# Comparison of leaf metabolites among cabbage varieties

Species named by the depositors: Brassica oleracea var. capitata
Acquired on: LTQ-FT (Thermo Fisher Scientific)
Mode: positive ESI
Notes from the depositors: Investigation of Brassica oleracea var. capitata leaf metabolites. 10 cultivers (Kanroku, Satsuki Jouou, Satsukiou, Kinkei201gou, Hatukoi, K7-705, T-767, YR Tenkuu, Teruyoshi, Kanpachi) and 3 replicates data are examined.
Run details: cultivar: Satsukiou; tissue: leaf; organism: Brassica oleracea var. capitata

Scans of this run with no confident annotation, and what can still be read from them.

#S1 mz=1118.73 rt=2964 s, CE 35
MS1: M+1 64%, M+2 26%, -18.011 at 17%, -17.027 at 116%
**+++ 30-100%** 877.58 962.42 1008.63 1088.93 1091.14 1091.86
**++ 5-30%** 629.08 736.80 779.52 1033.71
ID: Ion formula probably C60H96N9O11+. This ion alone may not settle the call.

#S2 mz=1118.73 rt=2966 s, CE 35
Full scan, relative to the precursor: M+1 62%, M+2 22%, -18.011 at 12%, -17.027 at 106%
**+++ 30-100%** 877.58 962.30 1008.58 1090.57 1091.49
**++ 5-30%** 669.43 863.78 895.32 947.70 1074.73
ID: Ion formula probably C60H96N9O11+. This ion alone may not settle the call.

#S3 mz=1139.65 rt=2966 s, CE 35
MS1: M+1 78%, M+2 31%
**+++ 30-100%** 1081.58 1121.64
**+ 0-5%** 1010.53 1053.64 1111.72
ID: Likely Aureobasidin A, CCC(C)C1NC(=O)C2CCCN2C(=O)C(Cc2ccccc2)N(C)C(=O)C(Cc2ccccc2)NC(=O)C(C(C)C)N(C)C(=O)C(C(C)CC)OC(=O)C(C(C)(C)O)N(C)C(=O)C(CC(C)C)NC(=O)C(C(C)C)N(C)C1=O or a close isomer (C60H92N8O11, [M+K]+). This ion alone may not settle the call.

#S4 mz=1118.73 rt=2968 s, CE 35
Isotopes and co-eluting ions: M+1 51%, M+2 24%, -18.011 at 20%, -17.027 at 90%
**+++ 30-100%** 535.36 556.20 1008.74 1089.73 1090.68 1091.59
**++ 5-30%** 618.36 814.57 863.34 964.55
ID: Ion formula probably C60H96N9O11+. This ion alone may not settle the call.

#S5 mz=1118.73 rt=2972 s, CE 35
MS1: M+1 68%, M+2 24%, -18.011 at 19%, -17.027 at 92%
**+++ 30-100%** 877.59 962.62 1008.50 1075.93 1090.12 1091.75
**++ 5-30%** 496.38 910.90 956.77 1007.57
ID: Ion formula probably C60H96N9O11+. This ion alone may not settle the call.

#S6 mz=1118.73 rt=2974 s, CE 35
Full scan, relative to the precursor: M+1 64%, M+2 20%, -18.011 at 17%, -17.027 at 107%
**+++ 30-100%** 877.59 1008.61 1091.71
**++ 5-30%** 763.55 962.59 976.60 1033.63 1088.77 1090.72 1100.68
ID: Tentatively Aureobasidin A, CCC(C)C1NC(=O)C2CCCN2C(=O)C(Cc2ccccc2)N(C)C(=O)C(Cc2ccccc2)NC(=O)C(C(C)C)N(C)C(=O)C(C(C)CC)OC(=O)C(C(C)(C)O)N(C)C(=O)C(CC(C)C)NC(=O)C(C(C)C)N(C)C1=O or a related isomer (C60H92N8O11, [M+NH4]+). This ion alone may not settle the call.

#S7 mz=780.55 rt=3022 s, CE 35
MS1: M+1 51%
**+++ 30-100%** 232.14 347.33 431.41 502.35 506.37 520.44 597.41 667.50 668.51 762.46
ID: Ion formula probably C44H79NO8P+.

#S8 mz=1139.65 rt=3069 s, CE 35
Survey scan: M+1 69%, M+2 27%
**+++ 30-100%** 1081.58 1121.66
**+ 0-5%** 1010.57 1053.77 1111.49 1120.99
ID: Tentatively Aureobasidin A, CCC(C)C1NC(=O)C2CCCN2C(=O)C(Cc2ccccc2)N(C)C(=O)C(Cc2ccccc2)NC(=O)C(C(C)C)N(C)C(=O)C(C(C)CC)OC(=O)C(C(C)(C)O)N(C)C(=O)C(CC(C)C)NC(=O)C(C(C)C)N(C)C1=O or a related isomer (C60H92N8O11, [M+K]+). Class: Peptidomimetics. This ion alone may not settle the call.

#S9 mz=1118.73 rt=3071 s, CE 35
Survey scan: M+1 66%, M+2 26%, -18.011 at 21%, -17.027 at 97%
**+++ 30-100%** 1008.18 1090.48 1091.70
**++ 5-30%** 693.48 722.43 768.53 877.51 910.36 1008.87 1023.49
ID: Tentatively Aureobasidin A, CCC(C)C1NC(=O)C2CCCN2C(=O)C(Cc2ccccc2)N(C)C(=O)C(Cc2ccccc2)NC(=O)C(C(C)C)N(C)C(=O)C(C(C)CC)OC(=O)C(C(C)(C)O)N(C)C(=O)C(CC(C)C)NC(=O)C(C(C)C)N(C)C1=O or a related isomer (C60H92N8O11, [M+NH4]+). This ion alone may not settle the call.

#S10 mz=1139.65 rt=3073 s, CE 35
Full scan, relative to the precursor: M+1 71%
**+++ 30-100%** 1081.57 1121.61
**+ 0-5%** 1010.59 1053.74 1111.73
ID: Likely Aureobasidin A, CCC(C)C1NC(=O)C2CCCN2C(=O)C(Cc2ccccc2)N(C)C(=O)C(Cc2ccccc2)NC(=O)C(C(C)C)N(C)C(=O)C(C(C)CC)OC(=O)C(C(C)(C)O)N(C)C(=O)C(CC(C)C)NC(=O)C(C(C)C)N(C)C1=O or a close isomer (C60H92N8O11, [M+K]+). This ion alone may not settle the call.

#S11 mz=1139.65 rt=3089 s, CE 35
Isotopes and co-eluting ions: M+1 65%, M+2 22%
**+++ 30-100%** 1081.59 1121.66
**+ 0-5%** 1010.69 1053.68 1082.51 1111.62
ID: Likely Aureobasidin A, CCC(C)C1NC(=O)C2CCCN2C(=O)C(Cc2ccccc2)N(C)C(=O)C(Cc2ccccc2)NC(=O)C(C(C)C)N(C)C(=O)C(C(C)CC)OC(=O)C(C(C)(C)O)N(C)C(=O)C(CC(C)C)NC(=O)C(C(C)C)N(C)C1=O or a close isomer (C60H92N8O11, [M+K]+). This ion alone may not settle the call.

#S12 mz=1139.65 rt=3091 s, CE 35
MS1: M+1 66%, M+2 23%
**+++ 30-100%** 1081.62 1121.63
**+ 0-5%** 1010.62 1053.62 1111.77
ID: Ion formula probably C60H92KN8O11+. This ion alone may not settle the call.

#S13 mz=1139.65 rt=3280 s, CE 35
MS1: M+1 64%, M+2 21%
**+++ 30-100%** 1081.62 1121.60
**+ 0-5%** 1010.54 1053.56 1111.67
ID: Tentatively Aureobasidin A, CCC(C)C1NC(=O)C2CCCN2C(=O)C(Cc2ccccc2)N(C)C(=O)C(Cc2ccccc2)NC(=O)C(C(C)C)N(C)C(=O)C(C(C)CC)OC(=O)C(C(C)(C)O)N(C)C(=O)C(CC(C)C)NC(=O)C(C(C)C)N(C)C1=O or a related isomer (C60H92N8O11, [M+K]+). This ion alone may not settle the call.

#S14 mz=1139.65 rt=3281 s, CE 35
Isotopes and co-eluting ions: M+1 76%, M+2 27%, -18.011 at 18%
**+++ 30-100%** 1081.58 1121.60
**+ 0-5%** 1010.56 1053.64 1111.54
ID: Tentatively Aureobasidin A, CCC(C)C1NC(=O)C2CCCN2C(=O)C(Cc2ccccc2)N(C)C(=O)C(Cc2ccccc2)NC(=O)C(C(C)C)N(C)C(=O)C(C(C)CC)OC(=O)C(C(C)(C)O)N(C)C(=O)C(CC(C)C)NC(=O)C(C(C)C)N(C)C1=O or a related isomer (C60H92N8O11, [M+K]+). This ion alone may not settle the call.

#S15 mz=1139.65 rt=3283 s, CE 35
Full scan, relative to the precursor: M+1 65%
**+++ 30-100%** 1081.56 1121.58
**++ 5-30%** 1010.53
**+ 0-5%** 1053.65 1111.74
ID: Tentatively Aureobasidin A, CCC(C)C1NC(=O)C2CCCN2C(=O)C(Cc2ccccc2)N(C)C(=O)C(Cc2ccccc2)NC(=O)C(C(C)C)N(C)C(=O)C(C(C)CC)OC(=O)C(C(C)(C)O)N(C)C(=O)C(CC(C)C)NC(=O)C(C(C)C)N(C)C1=O or a related isomer (C60H92N8O11, [M+K]+). This ion alone may not settle the call.

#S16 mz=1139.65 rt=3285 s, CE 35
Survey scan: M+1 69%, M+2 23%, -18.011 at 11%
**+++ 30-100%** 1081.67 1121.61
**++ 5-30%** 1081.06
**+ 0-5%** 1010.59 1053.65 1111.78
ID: Tentatively Aureobasidin A, CCC(C)C1NC(=O)C2CCCN2C(=O)C(Cc2ccccc2)N(C)C(=O)C(Cc2ccccc2)NC(=O)C(C(C)C)N(C)C(=O)C(C(C)CC)OC(=O)C(C(C)(C)O)N(C)C(=O)C(CC(C)C)NC(=O)C(C(C)C)N(C)C1=O or a related isomer (C60H92N8O11, [M+K]+). This ion alone may not settle the call.

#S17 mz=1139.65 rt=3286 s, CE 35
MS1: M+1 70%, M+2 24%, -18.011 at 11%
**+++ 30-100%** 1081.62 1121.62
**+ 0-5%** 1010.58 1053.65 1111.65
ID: Tentatively Aureobasidin A, CCC(C)C1NC(=O)C2CCCN2C(=O)C(Cc2ccccc2)N(C)C(=O)C(Cc2ccccc2)NC(=O)C(C(C)C)N(C)C(=O)C(C(C)CC)OC(=O)C(C(C)(C)O)N(C)C(=O)C(CC(C)C)NC(=O)C(C(C)C)N(C)C1=O or a related isomer (C60H92N8O11, [M+K]+). This ion alone may not settle the call.

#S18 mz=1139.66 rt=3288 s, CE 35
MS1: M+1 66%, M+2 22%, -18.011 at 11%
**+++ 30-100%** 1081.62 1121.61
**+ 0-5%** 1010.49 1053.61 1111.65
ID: Ion formula probably C60H92KN8O11+. This ion alone may not settle the call.

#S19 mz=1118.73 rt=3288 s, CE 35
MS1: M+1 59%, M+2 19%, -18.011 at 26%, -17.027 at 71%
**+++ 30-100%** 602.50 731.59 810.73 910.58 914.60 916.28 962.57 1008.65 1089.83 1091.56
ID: Ion formula probably C60H96N9O11+. This ion alone may not settle the call.

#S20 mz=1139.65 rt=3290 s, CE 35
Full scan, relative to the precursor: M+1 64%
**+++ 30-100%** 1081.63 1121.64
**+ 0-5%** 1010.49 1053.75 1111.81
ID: Ion formula probably C60H92KN8O11+. This ion alone may not settle the call.

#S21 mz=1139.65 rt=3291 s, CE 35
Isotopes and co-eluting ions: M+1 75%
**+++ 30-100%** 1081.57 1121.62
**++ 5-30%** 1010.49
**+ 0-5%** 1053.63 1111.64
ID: Tentatively Aureobasidin A, CCC(C)C1NC(=O)C2CCCN2C(=O)C(Cc2ccccc2)N(C)C(=O)C(Cc2ccccc2)NC(=O)C(C(C)C)N(C)C(=O)C(C(C)CC)OC(=O)C(C(C)(C)O)N(C)C(=O)C(CC(C)C)NC(=O)C(C(C)C)N(C)C1=O or a related isomer (C60H92N8O11, [M+K]+). This ion alone may not settle the call.

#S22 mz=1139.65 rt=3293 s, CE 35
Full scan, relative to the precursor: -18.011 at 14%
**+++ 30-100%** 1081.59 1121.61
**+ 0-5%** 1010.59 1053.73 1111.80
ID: Tentatively Aureobasidin A, CCC(C)C1NC(=O)C2CCCN2C(=O)C(Cc2ccccc2)N(C)C(=O)C(Cc2ccccc2)NC(=O)C(C(C)C)N(C)C(=O)C(C(C)CC)OC(=O)C(C(C)(C)O)N(C)C(=O)C(CC(C)C)NC(=O)C(C(C)C)N(C)C1=O or a related isomer (C60H92N8O11, [M+K]+). This ion alone may not settle the call.

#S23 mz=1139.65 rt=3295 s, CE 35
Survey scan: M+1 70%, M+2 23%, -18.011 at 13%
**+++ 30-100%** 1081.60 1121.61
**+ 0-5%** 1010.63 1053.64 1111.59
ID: Tentatively Aureobasidin A, CCC(C)C1NC(=O)C2CCCN2C(=O)C(Cc2ccccc2)N(C)C(=O)C(Cc2ccccc2)NC(=O)C(C(C)C)N(C)C(=O)C(C(C)CC)OC(=O)C(C(C)(C)O)N(C)C(=O)C(CC(C)C)NC(=O)C(C(C)C)N(C)C1=O or a related isomer (C60H92N8O11, [M+K]+). This ion alone may not settle the call.

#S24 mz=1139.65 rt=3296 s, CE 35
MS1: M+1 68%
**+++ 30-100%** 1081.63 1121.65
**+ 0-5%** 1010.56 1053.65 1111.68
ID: Ion formula probably C60H92KN8O11+. This ion alone may not settle the call.

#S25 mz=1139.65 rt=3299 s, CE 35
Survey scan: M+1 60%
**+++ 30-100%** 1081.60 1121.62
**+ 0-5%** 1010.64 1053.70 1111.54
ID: Tentatively Aureobasidin A, CCC(C)C1NC(=O)C2CCCN2C(=O)C(Cc2ccccc2)N(C)C(=O)C(Cc2ccccc2)NC(=O)C(C(C)C)N(C)C(=O)C(C(C)CC)OC(=O)C(C(C)(C)O)N(C)C(=O)C(CC(C)C)NC(=O)C(C(C)C)N(C)C1=O or a related isomer (C60H92N8O11, [M+K]+). This ion alone may not settle the call.

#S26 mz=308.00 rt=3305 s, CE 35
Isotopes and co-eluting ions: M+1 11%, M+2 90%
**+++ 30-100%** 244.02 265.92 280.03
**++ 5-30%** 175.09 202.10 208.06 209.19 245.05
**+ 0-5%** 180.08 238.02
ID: Likely inorganic or metal-containing ion. A better scan would help confirm this.

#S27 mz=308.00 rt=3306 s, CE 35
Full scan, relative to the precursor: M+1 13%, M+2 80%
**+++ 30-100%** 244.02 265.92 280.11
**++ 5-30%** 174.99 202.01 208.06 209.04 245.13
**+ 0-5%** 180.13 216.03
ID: Likely inorganic or metal-containing ion. A better scan would help confirm this.

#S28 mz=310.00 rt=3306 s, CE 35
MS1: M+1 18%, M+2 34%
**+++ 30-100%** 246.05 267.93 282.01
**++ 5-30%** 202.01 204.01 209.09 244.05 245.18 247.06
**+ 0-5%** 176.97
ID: Likely inorganic or metal-containing ion. A better scan would help confirm this.

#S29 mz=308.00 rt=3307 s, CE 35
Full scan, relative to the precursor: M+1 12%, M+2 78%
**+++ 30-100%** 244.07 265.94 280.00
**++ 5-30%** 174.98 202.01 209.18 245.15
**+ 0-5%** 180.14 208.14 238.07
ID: Likely inorganic or metal-containing ion. A better scan would help confirm this.

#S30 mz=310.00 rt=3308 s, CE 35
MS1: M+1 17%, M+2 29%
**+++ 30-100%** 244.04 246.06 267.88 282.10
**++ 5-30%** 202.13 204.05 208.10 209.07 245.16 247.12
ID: Likely inorganic or metal-containing ion. A better scan would help confirm this.

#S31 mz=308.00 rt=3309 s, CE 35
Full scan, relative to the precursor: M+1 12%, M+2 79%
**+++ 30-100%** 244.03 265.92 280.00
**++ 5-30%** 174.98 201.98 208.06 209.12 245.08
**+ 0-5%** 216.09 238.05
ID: Likely inorganic or metal-containing ion. A better scan would help confirm this.

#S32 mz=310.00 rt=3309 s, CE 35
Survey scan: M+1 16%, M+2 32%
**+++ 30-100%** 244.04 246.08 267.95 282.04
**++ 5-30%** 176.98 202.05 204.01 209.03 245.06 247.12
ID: Likely inorganic or metal-containing ion. A better scan would help confirm this.

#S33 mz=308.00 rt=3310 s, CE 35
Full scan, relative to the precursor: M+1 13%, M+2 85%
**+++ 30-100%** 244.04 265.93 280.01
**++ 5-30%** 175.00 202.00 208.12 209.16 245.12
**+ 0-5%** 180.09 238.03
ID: Likely inorganic or metal-containing ion. A better scan would help confirm this.

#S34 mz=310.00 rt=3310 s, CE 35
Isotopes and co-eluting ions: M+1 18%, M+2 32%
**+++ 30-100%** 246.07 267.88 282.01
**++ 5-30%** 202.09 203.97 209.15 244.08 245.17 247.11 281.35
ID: Likely inorganic or metal-containing ion. A better scan would help confirm this.
